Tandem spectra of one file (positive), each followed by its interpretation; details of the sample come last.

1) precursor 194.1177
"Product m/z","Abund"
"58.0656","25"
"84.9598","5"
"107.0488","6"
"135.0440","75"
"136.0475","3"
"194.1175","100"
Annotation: [M]+ of C11H16NO2; best candidate, uncertain: (4-carboxyphenyl)methyl-trimethylazanium, C[N+](C)(C)Cc1ccc(C(=O)O)cc1. Confidence 0.57. tR 5.8 min.
Peaks: 194.1175 = precursor; 135.0440 = C8H7O2+; 107.0488 = C7H7O+; 58.0656 = C3H8N+
Ranked candidates for C11H16NO2 [M]+: (4-carboxyphenyl)methyl-trimethylazanium, C[N+](C)(C)Cc1ccc(C(=O)O)cc1, p=57%; (3-carboxyphenyl)methyl-trimethylazanium, C[N+](C)(C)Cc1cccc(C(=O)O)c1, p=6%; something else, p=37%

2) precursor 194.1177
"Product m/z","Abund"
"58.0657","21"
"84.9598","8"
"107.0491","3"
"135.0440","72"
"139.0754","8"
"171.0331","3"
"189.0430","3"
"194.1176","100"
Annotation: [M]+ of C11H16NO2; best candidate, uncertain: (4-carboxyphenyl)methyl-trimethylazanium, C[N+](C)(C)Cc1ccc(C(=O)O)cc1. Confidence 0.55. tR 5.2 min.
Peaks: 194.1176 = precursor; 139.0754 = C8H11O2+; 135.0440 = C8H7O2+; 107.0491 = C7H7O+; 58.0657 = C3H8N+
Ranked candidates for C11H16NO2 [M]+: (4-carboxyphenyl)methyl-trimethylazanium, C[N+](C)(C)Cc1ccc(C(=O)O)cc1, p=55%; (3-carboxyphenyl)methyl-trimethylazanium, C[N+](C)(C)Cc1cccc(C(=O)O)c1, p=6%; something else, p=39%

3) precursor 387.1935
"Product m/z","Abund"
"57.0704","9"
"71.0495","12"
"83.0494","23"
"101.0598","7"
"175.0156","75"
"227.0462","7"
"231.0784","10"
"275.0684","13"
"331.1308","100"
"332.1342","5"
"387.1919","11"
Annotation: Best ion formula, uncertain: C21H27N2O5+. tR 5.5 min.

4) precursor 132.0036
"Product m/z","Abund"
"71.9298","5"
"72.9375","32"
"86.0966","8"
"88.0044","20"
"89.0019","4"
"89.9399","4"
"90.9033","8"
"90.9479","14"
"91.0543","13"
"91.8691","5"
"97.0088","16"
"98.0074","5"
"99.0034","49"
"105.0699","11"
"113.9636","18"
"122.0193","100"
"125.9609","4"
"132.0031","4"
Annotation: Unassigned. tR 5.0 min.

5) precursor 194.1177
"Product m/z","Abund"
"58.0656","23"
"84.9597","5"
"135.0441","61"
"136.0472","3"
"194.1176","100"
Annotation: [M]+ of C11H16NO2; best candidate, uncertain: (4-carboxyphenyl)methyl-trimethylazanium, C[N+](C)(C)Cc1ccc(C(=O)O)cc1. Confidence 0.57. tR 6.3 min.
Peaks: 194.1176 = precursor; 135.0441 = C8H7O2+; 58.0656 = C3H8N+
Ranked candidates for C11H16NO2 [M]+: (4-carboxyphenyl)methyl-trimethylazanium, C[N+](C)(C)Cc1ccc(C(=O)O)cc1, p=57%; (3-carboxyphenyl)methyl-trimethylazanium, C[N+](C)(C)Cc1cccc(C(=O)O)c1, p=6%; something else, p=37%

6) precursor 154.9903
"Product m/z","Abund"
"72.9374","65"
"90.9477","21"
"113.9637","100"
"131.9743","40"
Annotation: Likely inorganic or metal-containing ion. Confidence 0.80. tR 5.2 min.

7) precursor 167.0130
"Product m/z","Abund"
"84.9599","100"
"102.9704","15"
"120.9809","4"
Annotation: Likely inorganic or metal-containing ion. Confidence 0.80. tR 5.3 min.

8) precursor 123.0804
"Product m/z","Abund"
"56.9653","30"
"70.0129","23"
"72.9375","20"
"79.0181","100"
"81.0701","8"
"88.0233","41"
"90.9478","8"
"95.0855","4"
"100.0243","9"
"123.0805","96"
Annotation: Likely formula C8H10O ([M+H]+, ion C8H11O+). tR 5.3 min.

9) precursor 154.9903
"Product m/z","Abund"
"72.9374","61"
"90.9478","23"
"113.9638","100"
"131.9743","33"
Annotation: Likely inorganic or metal-containing ion. Confidence 0.80. tR 6.7 min.

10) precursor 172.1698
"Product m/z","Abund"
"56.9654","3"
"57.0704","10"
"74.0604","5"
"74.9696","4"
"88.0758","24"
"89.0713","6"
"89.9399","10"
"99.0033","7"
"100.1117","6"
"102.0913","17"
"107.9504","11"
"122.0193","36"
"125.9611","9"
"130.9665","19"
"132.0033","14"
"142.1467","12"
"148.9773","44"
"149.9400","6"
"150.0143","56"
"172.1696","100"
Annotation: Likely formula C10H21NO ([M+H]+, ion C10H22NO+). Much of the strong signal is not assigned to this ion. tR 5.1 min.

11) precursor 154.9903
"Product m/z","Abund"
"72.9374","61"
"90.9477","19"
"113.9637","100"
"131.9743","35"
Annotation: Likely inorganic or metal-containing ion. Confidence 0.80. tR 5.7 min.

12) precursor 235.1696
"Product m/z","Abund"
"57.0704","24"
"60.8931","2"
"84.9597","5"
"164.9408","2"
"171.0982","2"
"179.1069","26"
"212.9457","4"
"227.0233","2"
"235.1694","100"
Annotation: Likely 3,5-Ditert-butyl-4-hydroxybenzaldehyde, CC(C)(C)c1cc(C=O)cc(C(C)(C)C)c1O (C15H22O2, [M+H]+). Confidence 0.76. tR 6.3 min.
Peaks: 235.1694 = precursor; 179.1069 = C11H15O2+ from *c1cc(C=O)cc(C(C)(C)C)c1O; 57.0704 = C4H9+ from *C(C)(C)C
Ranked candidates for C15H22O2 [M+H]+: 3,5-Ditert-butyl-4-hydroxybenzaldehyde, CC(C)(C)c1cc(C=O)cc(C(C)(C)C)c1O, p=76%; 3,5-Di-tert-butylsalicylaldehyde, CC(C)(C)c1cc(C=O)c(O)c(C(C)(C)C)c1, p=11%; something else, p=13%

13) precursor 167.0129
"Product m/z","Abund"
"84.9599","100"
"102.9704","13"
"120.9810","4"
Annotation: Likely inorganic or metal-containing ion. Confidence 0.80. tR 5.8 min.

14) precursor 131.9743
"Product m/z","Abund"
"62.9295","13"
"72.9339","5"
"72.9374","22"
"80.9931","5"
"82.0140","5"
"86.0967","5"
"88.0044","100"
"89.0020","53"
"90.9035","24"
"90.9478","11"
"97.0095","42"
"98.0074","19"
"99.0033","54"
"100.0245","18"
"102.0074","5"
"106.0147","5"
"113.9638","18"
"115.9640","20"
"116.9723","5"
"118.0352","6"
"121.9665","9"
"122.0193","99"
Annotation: Likely inorganic or metal-containing ion. This scan alone may not settle the call. Confidence 0.78. tR 6.2 min.

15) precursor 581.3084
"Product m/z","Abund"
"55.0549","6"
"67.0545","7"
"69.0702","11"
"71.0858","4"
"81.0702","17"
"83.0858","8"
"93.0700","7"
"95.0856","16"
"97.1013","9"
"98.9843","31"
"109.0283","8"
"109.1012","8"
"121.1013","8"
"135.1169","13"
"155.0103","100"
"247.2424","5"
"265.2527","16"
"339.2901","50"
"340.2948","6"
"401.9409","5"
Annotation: Tentatively the lipid LPI 18:1 (C27H51O12P, [M+H-H2O]+). Confidence 0.55. tR 6.2 min.
Peaks: 339.2901 = C21H39O3+; 265.2527 = C18H33O+; 247.2424 = C18H31+; 155.0103 = C3H8O5P+; 135.1169 = C10H15+; 121.1013 = C9H13+; 109.1012 = C8H13+; 109.0283 = C6H5O2+; 98.9843 = H4O4P+; 97.1013 = C7H13+; 95.0856 = C7H11+; 93.0700 = C7H9+; 83.0858 = C6H11+; 81.0702 = C6H9+; 71.0858 = C5H11+; 69.0702 = C5H9+; 67.0545 = C5H7+; 55.0549 = C4H7+

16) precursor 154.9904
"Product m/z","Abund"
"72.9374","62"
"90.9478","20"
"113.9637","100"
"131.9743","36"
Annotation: Likely inorganic or metal-containing ion. Confidence 0.80. tR 6.2 min.

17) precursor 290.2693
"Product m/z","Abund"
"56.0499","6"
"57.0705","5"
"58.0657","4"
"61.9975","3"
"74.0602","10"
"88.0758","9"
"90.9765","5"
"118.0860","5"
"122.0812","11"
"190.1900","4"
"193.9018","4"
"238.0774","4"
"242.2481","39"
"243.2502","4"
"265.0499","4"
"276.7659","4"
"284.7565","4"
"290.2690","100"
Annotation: Likely formula C16H35NO3 ([M+H]+, ion C16H36NO3+). Confidence 0.87. tR 5.1 min.
Peaks: 290.2690 = precursor; 242.2481 = C15H32NO+; 122.0812 = C4H12NO3+; 118.0860 = C5H12NO2+; 88.0758 = C4H10NO+; 74.0602 = C3H8NO+; 58.0657 = C3H8N+; 57.0705 = C4H9+; 56.0499 = C3H6N+
Ranked candidates for C16H35NO3 [M+H]+: N,N-bis(2-hydroxyethyl)dodecan-1-amine oxide, CCCCCCCCCCCC[N+]([O-])(CCO)CCO, p=49%; something else, p=51%

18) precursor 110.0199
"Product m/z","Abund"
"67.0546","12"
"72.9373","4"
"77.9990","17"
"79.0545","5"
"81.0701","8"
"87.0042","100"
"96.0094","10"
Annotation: No annotation. tR 4.9 min.

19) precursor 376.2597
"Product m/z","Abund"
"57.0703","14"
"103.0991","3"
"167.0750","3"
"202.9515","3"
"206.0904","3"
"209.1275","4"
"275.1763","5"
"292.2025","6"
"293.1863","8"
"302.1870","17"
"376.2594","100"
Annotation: Likely CC(C)(C)C(=O)Nc1cc(NC(=O)C(C)(C)C)cc(NC(=O)C(C)(C)C)c1 (C21H33N3O3, [M+H]+). Confidence 0.74. tR 5.3 min.
Peaks: 376.2594 = precursor; 302.1870 = C17H24N3O2+; 293.1863 = C16H25N2O3+; 292.2025 = C16H26N3O2+ from *Nc1cc(NC(=O)C(C)(C)C)cc(NC(=O)C(C)(C)C)c1; 275.1763 = C16H23N2O2+ from *c1cc(NC(=O)C(C)(C)C)cc(NC(=O)C(C)(C)C)c1; 57.0703 = C4H9+ from *C(C)(C)C
Ranked candidates for C21H33N3O3 [M+H]+: CC(C)(C)C(=O)Nc1cc(NC(=O)C(C)(C)C)cc(NC(=O)C(C)(C)C)c1, p=74%; something else, p=26%

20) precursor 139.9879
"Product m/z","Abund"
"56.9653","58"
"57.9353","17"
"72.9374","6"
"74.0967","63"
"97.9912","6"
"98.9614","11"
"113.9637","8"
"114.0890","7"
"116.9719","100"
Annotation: Likely inorganic or metal-containing ion. Confidence 0.80. tR 6.8 min.

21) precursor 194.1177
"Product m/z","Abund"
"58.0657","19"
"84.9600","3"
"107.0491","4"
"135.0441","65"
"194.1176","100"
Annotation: [M]+ of C11H16NO2; best candidate, uncertain: (4-carboxyphenyl)methyl-trimethylazanium, C[N+](C)(C)Cc1ccc(C(=O)O)cc1. Confidence 0.57. tR 6.8 min.
Peaks: 194.1176 = precursor; 135.0441 = C8H7O2+; 107.0491 = C7H7O+; 58.0657 = C3H8N+
Ranked candidates for C11H16NO2 [M]+: (4-carboxyphenyl)methyl-trimethylazanium, C[N+](C)(C)Cc1ccc(C(=O)O)cc1, p=57%; (3-carboxyphenyl)methyl-trimethylazanium, C[N+](C)(C)Cc1cccc(C(=O)O)c1, p=6%; something else, p=37%

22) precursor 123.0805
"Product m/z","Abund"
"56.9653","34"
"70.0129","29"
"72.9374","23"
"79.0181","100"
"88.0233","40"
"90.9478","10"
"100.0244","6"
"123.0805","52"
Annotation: Likely formula C8H10O ([M+H]+, ion C8H11O+). tR 5.8 min.

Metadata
Species: Pseudomonas psychrophila
Instrument: Q Exactive
Preparation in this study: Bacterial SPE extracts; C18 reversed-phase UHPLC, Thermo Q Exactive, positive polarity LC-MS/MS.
Method: C18 RP, positive, Q Exactive
Dataset: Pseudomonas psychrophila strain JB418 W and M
